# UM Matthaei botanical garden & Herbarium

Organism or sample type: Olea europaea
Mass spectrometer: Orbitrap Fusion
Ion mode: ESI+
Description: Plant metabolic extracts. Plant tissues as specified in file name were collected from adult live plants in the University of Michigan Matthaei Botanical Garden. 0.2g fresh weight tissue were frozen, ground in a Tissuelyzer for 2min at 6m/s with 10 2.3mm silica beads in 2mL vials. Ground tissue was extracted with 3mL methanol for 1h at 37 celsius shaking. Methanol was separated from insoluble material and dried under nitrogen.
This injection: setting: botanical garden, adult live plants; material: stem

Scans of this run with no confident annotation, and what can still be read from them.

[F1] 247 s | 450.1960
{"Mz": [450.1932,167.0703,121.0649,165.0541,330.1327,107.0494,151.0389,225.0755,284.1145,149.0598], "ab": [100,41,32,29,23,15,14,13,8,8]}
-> Ranked ion formulas (unconfirmed): C19H32NO11+, score 0.86. Assuming C19H32NO11+: assigned ions: 330.1327 C18H20NO5+, 225.0755 C11H13O5+, 167.0703 C9H11O3+, 165.0541 C9H9O3+, 151.0389 C8H7O3+, 149.0598 C9H9O2+, 121.0649 C8H9O+, 107.0494 C7H7O+. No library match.

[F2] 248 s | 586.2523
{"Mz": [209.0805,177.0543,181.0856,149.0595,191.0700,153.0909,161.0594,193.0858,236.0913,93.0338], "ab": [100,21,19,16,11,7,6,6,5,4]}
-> [M+NH4]+ of C27H36O13; a weak lead is Citrusin B, COc1cc(C(O)C(CO)Oc2c(OC)cc(C=CCO)cc2OC)ccc1OC1OC(CO)C(O)C(O)C1O or something close to it. (p = 0.52).
Possible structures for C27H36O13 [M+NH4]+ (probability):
- Citrusin B, COc1cc(C(O)C(CO)Oc2c(OC)cc(C=CCO)cc2OC)ccc1OC1OC(CO)C(O)C(O)C1O, p=0.30
- Guaiacylglycerol beta-sinapyl ether 7-O-glucoside, COc1cc(C(OC2OC(CO)C(O)C(O)C2O)C(CO)Oc2c(OC)cc(C=CCO)cc2OC)ccc1O, p=0.11
- COc1cc(C(O)C(CO)Oc2c(OC)cc(C=CCOC3OC(CO)C(O)C(O)C3O)cc2OC)ccc1O, p=0.03
- something else, p=0.56
Peak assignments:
- m/z 93.0338 C6H5O+
- m/z 149.0595 C9H9O2+
- m/z 153.0909 C9H13O2+
- m/z 161.0594 C10H9O2+
- m/z 177.0543 C10H9O3+
- m/z 181.0856 C10H13O3+
- m/z 191.0700 C11H11O3+
- m/z 193.0858 C11H13O3+
- m/z 209.0805 C11H13O4+
- m/z 236.0913 C12H14NO4+

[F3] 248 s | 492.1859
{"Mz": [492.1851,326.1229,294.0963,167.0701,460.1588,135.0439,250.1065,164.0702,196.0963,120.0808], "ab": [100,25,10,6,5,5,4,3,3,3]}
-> Likely formula C24H29NO10 ([M+H]+, ion C24H30NO10+). This scan alone may not settle the call. (p = 0.87).
Peak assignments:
- m/z 120.0808 C8H10N+
- m/z 135.0439 C8H7O2+
- m/z 164.0702 C9H10NO2+
- m/z 167.0701 C9H11O3+
- m/z 196.0963 C10H14NO3+
- m/z 250.1065 C13H16NO4+
- m/z 294.0963 C14H16NO6+ (loss of C10H14O4)
- m/z 326.1229 C15H20NO7+ (loss of C9H10O3)
- m/z 460.1588 C23H26NO9+ (loss of CH4O)
- m/z 492.1851 C24H30NO10+ (precursor)

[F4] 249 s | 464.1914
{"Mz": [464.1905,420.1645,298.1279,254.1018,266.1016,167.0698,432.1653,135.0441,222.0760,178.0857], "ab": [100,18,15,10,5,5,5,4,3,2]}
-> Best ion formula, uncertain: C23H30NO9+. This scan alone may not settle the call. (p = 0.66).
Peak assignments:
- m/z 135.0441 C8H7O2+
- m/z 167.0698 C9H11O3+
- m/z 178.0857 C10H12NO2+
- m/z 222.0760 C11H12NO4+
- m/z 254.1018 C12H16NO5+
- m/z 266.1016 C13H16NO5+ (loss of C10H14O4)
- m/z 298.1279 C14H20NO6+ (loss of C9H10O3)
- m/z 420.1645 C21H26NO8+ (loss of C2H4O)
- m/z 432.1653 C22H26NO8+ (loss of CH4O)
- m/z 464.1905 C23H30NO9+ (precursor)

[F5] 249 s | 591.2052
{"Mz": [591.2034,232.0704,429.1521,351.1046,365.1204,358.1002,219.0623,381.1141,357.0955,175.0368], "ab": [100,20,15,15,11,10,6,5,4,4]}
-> [M+Na]+ of C27H36O13; a weak lead is Citrusin B, COc1cc(C(O)C(CO)Oc2c(OC)cc(C=CCO)cc2OC)ccc1OC1OC(CO)C(O)C(O)C1O or something close to it. Likely class: Lignan glycosides. (p = 0.58).
Possible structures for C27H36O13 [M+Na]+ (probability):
- Citrusin B, COc1cc(C(O)C(CO)Oc2c(OC)cc(C=CCO)cc2OC)ccc1OC1OC(CO)C(O)C(O)C1O, p=0.58
- something else, p=0.42
Peak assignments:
- m/z 175.0368 C8H8NaO3+
- m/z 219.0623 C10H12NaO4+
- m/z 232.0704 C11H13NaO4+•
- m/z 351.1046 C15H20NaO8+
- m/z 357.0955 C19H17O7+
- m/z 365.1204 C16H22NaO8+
- m/z 381.1141 C16H22NaO9+
- m/z 429.1521 C21H26NaO8+ (loss of C6H10O5)
- m/z 591.2034 C27H36NaO13+ (precursor)

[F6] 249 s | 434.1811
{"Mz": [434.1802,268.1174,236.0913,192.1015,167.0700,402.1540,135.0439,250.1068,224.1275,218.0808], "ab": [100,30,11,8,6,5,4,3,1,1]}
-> Best ion formula, uncertain: C22H28NO8+. (p = 0.66).
Peak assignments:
- m/z 135.0439 C8H7O2+
- m/z 167.0700 C9H11O3+
- m/z 192.1015 C11H14NO2+
- m/z 224.1275 C12H18NO3+
- m/z 236.0913 C12H14NO4+ (loss of C10H14O4)
- m/z 250.1068 C13H16NO4+ (loss of C9H12O4)
- m/z 268.1174 C13H18NO5+ (loss of C9H10O3)
- m/z 402.1540 C21H24NO7+ (loss of CH4O)
- m/z 434.1802 C22H28NO8+ (precursor)

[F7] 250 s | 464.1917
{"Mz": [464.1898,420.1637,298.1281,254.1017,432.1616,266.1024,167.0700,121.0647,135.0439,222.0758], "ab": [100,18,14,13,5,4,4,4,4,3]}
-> Best ion formula, uncertain: C23H30NO9+. This scan alone may not settle the call. (p = 0.79).
Peak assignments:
- m/z 121.0647 C8H9O+
- m/z 135.0439 C8H7O2+
- m/z 167.0700 C9H11O3+
- m/z 222.0758 C11H12NO4+
- m/z 254.1017 C12H16NO5+
- m/z 266.1024 C13H16NO5+ (loss of C10H14O4)
- m/z 298.1281 C14H20NO6+ (loss of C9H10O3)
- m/z 420.1637 C21H26NO8+ (loss of C2H4O)
- m/z 464.1898 C23H30NO9+ (precursor)

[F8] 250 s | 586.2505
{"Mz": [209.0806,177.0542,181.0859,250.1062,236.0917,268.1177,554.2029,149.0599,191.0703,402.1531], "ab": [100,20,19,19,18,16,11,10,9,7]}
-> [M+NH4]+ of C27H36O13; a weak lead is Citrusin B, COc1cc(C(O)C(CO)Oc2c(OC)cc(C=CCO)cc2OC)ccc1OC1OC(CO)C(O)C(O)C1O or something close to it. (p = 0.52).
Possible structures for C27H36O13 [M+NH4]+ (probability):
- Citrusin B, COc1cc(C(O)C(CO)Oc2c(OC)cc(C=CCO)cc2OC)ccc1OC1OC(CO)C(O)C(O)C1O, p=0.30
- Guaiacylglycerol beta-sinapyl ether 7-O-glucoside, COc1cc(C(OC2OC(CO)C(O)C(O)C2O)C(CO)Oc2c(OC)cc(C=CCO)cc2OC)ccc1O, p=0.11
- COc1cc(C(O)C(CO)Oc2c(OC)cc(C=CCOC3OC(CO)C(O)C(O)C3O)cc2OC)ccc1O, p=0.03
- something else, p=0.56
Peak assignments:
- m/z 149.0599 C9H9O2+
- m/z 177.0542 C10H9O3+
- m/z 181.0859 C10H13O3+
- m/z 191.0703 C11H11O3+
- m/z 209.0806 C11H13O4+
- m/z 236.0917 C12H14NO4+
- m/z 250.1062 C13H16NO4+
- m/z 268.1177 C13H18NO5+

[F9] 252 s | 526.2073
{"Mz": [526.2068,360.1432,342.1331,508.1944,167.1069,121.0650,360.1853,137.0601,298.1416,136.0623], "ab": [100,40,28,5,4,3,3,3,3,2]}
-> By mass alone: 167.1069 C10H15O2+, 137.0601 C8H9O2+, 121.0650 C8H9O+. No formula scored well. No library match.

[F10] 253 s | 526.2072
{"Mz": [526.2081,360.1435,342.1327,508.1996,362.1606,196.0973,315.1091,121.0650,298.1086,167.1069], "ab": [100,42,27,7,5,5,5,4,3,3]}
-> By mass alone: 167.1069 C10H15O2+, 121.0650 C8H9O+. No formula scored well. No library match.

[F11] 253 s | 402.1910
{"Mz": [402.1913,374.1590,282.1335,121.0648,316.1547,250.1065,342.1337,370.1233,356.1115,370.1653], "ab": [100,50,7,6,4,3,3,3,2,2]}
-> Tentatively CCOC(=O)c1cc2cc3c(cc2oc1=O)N(CCCC(=O)O)C(C)(C)CC3C (C22H27NO6, [M+H]+). (p = 0.54).
Possible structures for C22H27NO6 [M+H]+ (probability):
- CCOC(=O)c1cc2cc3c(cc2oc1=O)N(CCCC(=O)O)C(C)(C)CC3C, p=0.54
- something else, p=0.46
Peak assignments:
- m/z 121.0648 C8H9O+
- m/z 250.1065 C13H16NO4+ (loss of C9H12O2)
- m/z 282.1335 C14H20NO5+ (loss of C8H8O)
- m/z 316.1547 C18H22NO4+ (loss of C4H6O2)
- m/z 342.1337 C19H20NO5+ (loss of C3H8O)
- m/z 370.1653 C21H24NO5+ (loss of CH4O)
- m/z 374.1590 C20H24NO6+ (loss of C2H4)
- m/z 402.1913 C22H28NO6+ (precursor)

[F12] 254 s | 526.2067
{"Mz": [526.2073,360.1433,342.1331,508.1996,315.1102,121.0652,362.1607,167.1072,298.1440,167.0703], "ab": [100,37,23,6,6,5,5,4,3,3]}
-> By mass alone: 167.0703 C9H11O3+, 121.0652 C8H9O+. No formula scored well. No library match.

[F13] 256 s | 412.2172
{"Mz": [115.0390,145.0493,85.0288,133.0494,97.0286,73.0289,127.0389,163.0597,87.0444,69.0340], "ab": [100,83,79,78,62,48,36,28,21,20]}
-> [M+NH4]+ of C17H30O10; a weak lead is CC(C)=CCCOC1OC(COC2OCC(O)(CO)C2O)C(O)C(O)C1O or something close to it. (p = 0.52).
Peak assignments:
- m/z 69.0340 C4H5O+
- m/z 73.0289 C3H5O2+
- m/z 85.0288 C4H5O2+
- m/z 87.0444 C4H7O2+
- m/z 97.0286 C5H5O2+
- m/z 115.0390 C5H7O3+
- m/z 127.0389 C6H7O3+
- m/z 133.0494 C5H9O4+
- m/z 145.0493 C6H9O4+
- m/z 163.0597 C6H11O5+

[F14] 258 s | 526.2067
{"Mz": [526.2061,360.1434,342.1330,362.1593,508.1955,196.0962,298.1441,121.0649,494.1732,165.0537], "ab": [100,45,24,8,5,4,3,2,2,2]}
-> Best ion formula, uncertain: C28H32NO9+. This ion alone may not settle the call. (p = 0.71).
Peak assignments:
- m/z 121.0649 C8H9O+
- m/z 165.0537 C9H9O3+
- m/z 196.0962 C10H14NO3+
- m/z 298.1441 C18H20NO3+
- m/z 342.1330 C19H20NO5+ (loss of C9H12O4)
- m/z 360.1434 C19H22NO6+ (loss of C9H10O3)
- m/z 362.1593 C19H24NO6+ (loss of C9H8O3)
- m/z 508.1955 C28H30NO8+ (loss of H2O)
- m/z 526.2061 C28H32NO9+ (precursor)

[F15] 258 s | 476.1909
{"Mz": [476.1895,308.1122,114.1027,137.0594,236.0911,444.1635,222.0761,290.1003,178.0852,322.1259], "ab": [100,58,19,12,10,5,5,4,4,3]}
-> Best ion formula, uncertain: C24H30NO9+. This ion alone may not settle the call. (p = 0.54).
Peak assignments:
- m/z 137.0594 C8H9O2+
- m/z 178.0852 C10H12NO2+
- m/z 222.0761 C11H12NO4+
- m/z 236.0911 C12H14NO4+
- m/z 308.1122 C15H18NO6+ (loss of C9H12O3)
- m/z 444.1635 C23H26NO8+ (loss of CH4O)
- m/z 476.1895 C24H30NO9+ (precursor)

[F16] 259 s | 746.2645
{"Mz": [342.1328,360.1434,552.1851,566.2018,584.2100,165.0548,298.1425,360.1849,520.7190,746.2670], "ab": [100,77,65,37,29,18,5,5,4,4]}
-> Best ion formula, uncertain: C36H44NO16+. (p = 0.73).
Peak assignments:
- m/z 165.0548 C9H9O3+
- m/z 298.1425 C18H20NO3+
- m/z 342.1328 C19H20NO5+
- m/z 360.1434 C19H22NO6+
- m/z 360.1849 C13H30NO10+
- m/z 552.1851 C29H30NO10+ (loss of C7H14O6)
- m/z 566.2018 C30H32NO10+ (loss of C6H12O6)
- m/z 584.2100 C30H34NO11+ (loss of C6H10O5)
- m/z 746.2670 C36H44NO16+ (precursor)

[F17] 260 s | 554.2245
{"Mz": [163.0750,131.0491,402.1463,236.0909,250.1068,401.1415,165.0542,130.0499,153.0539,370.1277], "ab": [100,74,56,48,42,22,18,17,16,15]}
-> By mass alone: 130.0499 C5H8NO3+. No formula scored well. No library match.

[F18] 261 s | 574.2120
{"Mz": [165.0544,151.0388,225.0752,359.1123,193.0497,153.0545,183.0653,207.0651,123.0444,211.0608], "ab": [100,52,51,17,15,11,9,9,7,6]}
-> [M+NH4]+ of C25H32O14; a weak lead is CC=C1C(OC2OC(CO)C(O)C(O)C2O)OC=C(C(=O)OC)C1CC(=O)OCC(O)c1ccc(O)c(O)c1 or something close to it. (p = 0.52).
Possible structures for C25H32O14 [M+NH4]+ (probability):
- CC=C1C(OC2OC(CO)C(O)C(O)C2O)OC=C(C(=O)OC)C1CC(=O)OCC(O)c1ccc(O)c(O)c1, p=0.33
- something else, p=0.67
Peak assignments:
- m/z 123.0444 C7H7O2+
- m/z 151.0388 C8H7O3+
- m/z 153.0545 C8H9O3+
- m/z 165.0544 C9H9O3+
- m/z 183.0653 C9H11O4+
- m/z 193.0497 C10H9O4+
- m/z 207.0651 C11H11O4+
- m/z 225.0752 C11H13O5+

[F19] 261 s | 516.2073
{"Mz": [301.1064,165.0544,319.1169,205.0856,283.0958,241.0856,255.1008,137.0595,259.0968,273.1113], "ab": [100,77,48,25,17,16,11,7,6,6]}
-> Likely formula C23H30O12 ([M+NH4]+, ion C23H34NO12+). (p = 0.99).
Peak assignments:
- m/z 137.0595 C8H9O2+
- m/z 165.0544 C9H9O3+
- m/z 205.0856 C12H13O3+
- m/z 241.0856 C15H13O3+
- m/z 255.1008 C16H15O3+
- m/z 259.0968 C15H15O4+
- m/z 273.1113 C16H17O4+
- m/z 283.0958 C17H15O4+
- m/z 319.1169 C17H19O6+ (loss of C6H15NO6)

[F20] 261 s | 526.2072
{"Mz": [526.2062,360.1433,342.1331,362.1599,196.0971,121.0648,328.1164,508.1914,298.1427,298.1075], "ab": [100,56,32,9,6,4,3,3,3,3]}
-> Ranked ion formulas (unconfirmed): C28H32NO9+, score 0.74. Assuming C28H32NO9+: assigned ions: 362.1599 C19H24NO6+, 360.1433 C19H22NO6+, 342.1331 C19H20NO5+, 328.1164 C18H18NO5+, 298.1427 C18H20NO3+, 298.1075 C17H16NO4+, 196.0971 C10H14NO3+, 121.0648 C8H9O+. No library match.

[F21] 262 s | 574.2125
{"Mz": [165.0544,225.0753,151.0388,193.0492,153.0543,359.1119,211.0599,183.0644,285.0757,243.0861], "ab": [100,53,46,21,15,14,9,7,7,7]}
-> [M+NH4]+ of C25H32O14; a weak lead is CC=C1C(OC2OC(CO)C(O)C(O)C2O)OC=C(C(=O)OC)C1CC(=O)OCC(O)c1ccc(O)c(O)c1 or something close to it. (p = 0.52).
Possible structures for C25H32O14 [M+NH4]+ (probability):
- CC=C1C(OC2OC(CO)C(O)C(O)C2O)OC=C(C(=O)OC)C1CC(=O)OCC(O)c1ccc(O)c(O)c1, p=0.33
- something else, p=0.67
Peak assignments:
- m/z 151.0388 C8H7O3+
- m/z 153.0543 C8H9O3+
- m/z 165.0544 C9H9O3+
- m/z 183.0644 C9H11O4+
- m/z 193.0492 C10H9O4+
- m/z 211.0599 C10H11O5+
- m/z 225.0753 C11H13O5+
- m/z 243.0861 C11H15O6+
- m/z 285.0757 C16H13O5+

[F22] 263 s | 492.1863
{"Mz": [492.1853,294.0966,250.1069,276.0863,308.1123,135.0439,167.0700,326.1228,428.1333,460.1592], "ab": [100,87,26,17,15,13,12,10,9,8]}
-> Best ion formula, uncertain: C24H30NO10+. This scan alone may not settle the call. (p = 0.81).
Peak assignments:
- m/z 135.0439 C8H7O2+
- m/z 167.0700 C9H11O3+
- m/z 250.1069 C13H16NO4+
- m/z 276.0863 C14H14NO5+
- m/z 294.0966 C14H16NO6+ (loss of C10H14O4)
- m/z 308.1123 C15H18NO6+ (loss of C9H12O4)
- m/z 326.1228 C15H20NO7+ (loss of C9H10O3)
- m/z 428.1333 C22H22NO8+ (loss of C2H8O2)
- m/z 460.1592 C23H26NO9+ (loss of CH4O)
- m/z 492.1853 C24H30NO10+ (precursor)

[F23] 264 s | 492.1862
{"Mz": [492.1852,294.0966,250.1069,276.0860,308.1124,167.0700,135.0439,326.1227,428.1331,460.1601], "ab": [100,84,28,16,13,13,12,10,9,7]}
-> Best ion formula, uncertain: C24H30NO10+. This scan alone may not settle the call. (p = 0.81).
Peak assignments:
- m/z 135.0439 C8H7O2+
- m/z 167.0700 C9H11O3+
- m/z 250.1069 C13H16NO4+
- m/z 276.0860 C14H14NO5+
- m/z 294.0966 C14H16NO6+ (loss of C10H14O4)
- m/z 308.1124 C15H18NO6+ (loss of C9H12O4)
- m/z 326.1227 C15H20NO7+ (loss of C9H10O3)
- m/z 428.1331 C22H22NO8+ (loss of C2H8O2)
- m/z 460.1601 C23H26NO9+ (loss of CH4O)
- m/z 492.1852 C24H30NO10+ (precursor)

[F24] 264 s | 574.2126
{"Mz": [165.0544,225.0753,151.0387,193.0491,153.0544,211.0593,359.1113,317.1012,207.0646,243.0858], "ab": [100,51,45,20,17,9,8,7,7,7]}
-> [M+NH4]+ of C25H32O14; a weak lead is CC=C1C(OC2OC(CO)C(O)C(O)C2O)OC=C(C(=O)OC)C1CC(=O)OCC(O)c1ccc(O)c(O)c1 or something close to it. Likely class: Prenol lipids. (p = 0.52).
Possible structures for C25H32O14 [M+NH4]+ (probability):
- CC=C1C(OC2OC(CO)C(O)C(O)C2O)OC=C(C(=O)OC)C1CC(=O)OCC(O)c1ccc(O)c(O)c1, p=0.33
- something else, p=0.67
Peak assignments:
- m/z 151.0387 C8H7O3+
- m/z 153.0544 C8H9O3+
- m/z 165.0544 C9H9O3+
- m/z 193.0491 C10H9O4+
- m/z 207.0646 C11H11O4+
- m/z 211.0593 C10H11O5+
- m/z 225.0753 C11H13O5+
- m/z 243.0858 C11H15O6+
- m/z 317.1012 C17H17O6+

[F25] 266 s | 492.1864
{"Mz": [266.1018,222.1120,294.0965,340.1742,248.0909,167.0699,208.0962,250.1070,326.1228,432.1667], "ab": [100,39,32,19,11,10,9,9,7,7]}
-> Best ion formula, uncertain: C24H30NO10+. This scan alone may not settle the call. (p = 0.80).
Peak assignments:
- m/z 167.0699 C9H11O3+
- m/z 208.0962 C11H14NO3+
- m/z 222.1120 C12H16NO3+
- m/z 248.0909 C13H14NO4+
- m/z 250.1070 C13H16NO4+
- m/z 266.1018 C13H16NO5+
- m/z 294.0965 C14H16NO6+ (loss of C10H14O4)
- m/z 326.1228 C15H20NO7+ (loss of C9H10O3)
- m/z 340.1742 C17H26NO6+ (loss of C7H4O4)

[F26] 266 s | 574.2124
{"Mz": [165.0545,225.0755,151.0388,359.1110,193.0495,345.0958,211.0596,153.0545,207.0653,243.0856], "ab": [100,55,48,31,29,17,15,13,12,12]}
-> [M+NH4]+ of C25H32O14; a weak lead is CC=C1C(OC2OC(CO)C(O)C(O)C2O)OC=C(C(=O)OC)C1CC(=O)OCC(O)c1ccc(O)c(O)c1 or something close to it. (p = 0.52).
Possible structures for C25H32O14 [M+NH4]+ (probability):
- CC=C1C(OC2OC(CO)C(O)C(O)C2O)OC=C(C(=O)OC)C1CC(=O)OCC(O)c1ccc(O)c(O)c1, p=0.33
- something else, p=0.67
Peak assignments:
- m/z 151.0388 C8H7O3+
- m/z 153.0545 C8H9O3+
- m/z 165.0545 C9H9O3+
- m/z 193.0495 C10H9O4+
- m/z 207.0653 C11H11O4+
- m/z 211.0596 C10H11O5+
- m/z 225.0755 C11H13O5+
- m/z 243.0856 C11H15O6+

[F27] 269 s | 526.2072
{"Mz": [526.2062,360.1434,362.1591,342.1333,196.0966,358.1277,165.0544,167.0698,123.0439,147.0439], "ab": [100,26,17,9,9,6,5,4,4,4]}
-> Ranked ion formulas (unconfirmed): C28H32NO9+, score 0.88. Assuming C28H32NO9+: fragment formulas: 362.1591 C19H24NO6+, 360.1434 C19H22NO6+, 358.1277 C19H20NO6+, 342.1333 C19H20NO5+, 196.0966 C10H14NO3+, 167.0698 C9H11O3+, 165.0544 C9H9O3+, 147.0439 C9H7O2+, 123.0439 C7H7O2+. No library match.

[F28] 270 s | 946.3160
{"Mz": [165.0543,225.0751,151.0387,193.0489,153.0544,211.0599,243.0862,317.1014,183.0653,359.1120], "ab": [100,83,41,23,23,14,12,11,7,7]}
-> Best ion formula, uncertain: C41H56NO24+. This scan alone may not settle the call. (p = 0.73).
Peak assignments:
- m/z 151.0387 C8H7O3+
- m/z 153.0544 C8H9O3+
- m/z 165.0543 C9H9O3+
- m/z 183.0653 C9H11O4+
- m/z 193.0489 C10H9O4+
- m/z 211.0599 C10H11O5+
- m/z 225.0751 C11H13O5+
- m/z 243.0862 C11H15O6+
- m/z 317.1014 C17H17O6+
- m/z 359.1120 C19H19O7+

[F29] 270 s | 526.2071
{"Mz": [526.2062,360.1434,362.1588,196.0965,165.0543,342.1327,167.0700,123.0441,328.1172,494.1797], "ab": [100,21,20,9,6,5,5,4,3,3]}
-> Best ion formula, uncertain: C28H32NO9+. This ion alone may not settle the call. (p = 0.63).
Peak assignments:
- m/z 123.0441 C7H7O2+
- m/z 165.0543 C9H9O3+
- m/z 167.0700 C9H11O3+
- m/z 196.0965 C10H14NO3+
- m/z 328.1172 C18H18NO5+ (loss of C10H14O4)
- m/z 342.1327 C19H20NO5+ (loss of C9H12O4)
- m/z 360.1434 C19H22NO6+ (loss of C9H10O3)
- m/z 362.1588 C19H24NO6+ (loss of C9H8O3)
- m/z 494.1797 C27H28NO8+ (loss of CH4O)
- m/z 526.2062 C28H32NO9+ (precursor)

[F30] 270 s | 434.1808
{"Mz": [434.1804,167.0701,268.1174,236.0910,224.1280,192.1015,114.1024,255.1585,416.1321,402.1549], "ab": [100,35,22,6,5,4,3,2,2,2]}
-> Best ion formula, uncertain: C22H28NO8+. (p = 0.66).
Peak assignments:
- m/z 167.0701 C9H11O3+
- m/z 192.1015 C11H14NO2+
- m/z 224.1280 C12H18NO3+
- m/z 236.0910 C12H14NO4+ (loss of C10H14O4)
- m/z 255.1585 C14H23O4+ (loss of C8H5NO4)
- m/z 268.1174 C13H18NO5+ (loss of C9H10O3)
- m/z 402.1549 C21H24NO7+ (loss of CH4O)
- m/z 434.1804 C22H28NO8+ (precursor)

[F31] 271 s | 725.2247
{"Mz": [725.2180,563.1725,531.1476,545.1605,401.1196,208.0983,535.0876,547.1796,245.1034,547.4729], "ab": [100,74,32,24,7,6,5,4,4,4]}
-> Neutral losses: C6H10O5 to 563.1725, C6H12O6 to 545.1605. No formula scored well. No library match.

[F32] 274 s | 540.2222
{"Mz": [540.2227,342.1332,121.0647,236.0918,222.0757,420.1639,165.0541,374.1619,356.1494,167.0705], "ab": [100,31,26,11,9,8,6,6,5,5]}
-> By mass alone: 167.0705 C9H11O3+, 121.0647 C8H9O+. No formula scored well. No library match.

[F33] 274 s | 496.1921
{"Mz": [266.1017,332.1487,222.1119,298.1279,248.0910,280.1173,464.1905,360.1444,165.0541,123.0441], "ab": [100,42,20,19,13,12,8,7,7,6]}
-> By mass alone: 123.0441 C7H7O2+. Ranked ion formulas (unconfirmed): C22H30N3O10+, score 0.29. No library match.

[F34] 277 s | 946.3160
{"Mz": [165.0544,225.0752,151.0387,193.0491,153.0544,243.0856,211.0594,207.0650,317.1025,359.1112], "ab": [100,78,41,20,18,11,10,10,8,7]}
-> Likely formula C41H52O24 ([M+NH4]+, ion C41H56NO24+). This scan alone may not settle the call. (p = 0.81).
Peak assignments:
- m/z 151.0387 C8H7O3+
- m/z 153.0544 C8H9O3+
- m/z 165.0544 C9H9O3+
- m/z 193.0491 C10H9O4+
- m/z 207.0650 C11H11O4+
- m/z 211.0594 C10H11O5+
- m/z 225.0752 C11H13O5+
- m/z 243.0856 C11H15O6+
- m/z 317.1025 C17H17O6+
- m/z 359.1112 C19H19O7+
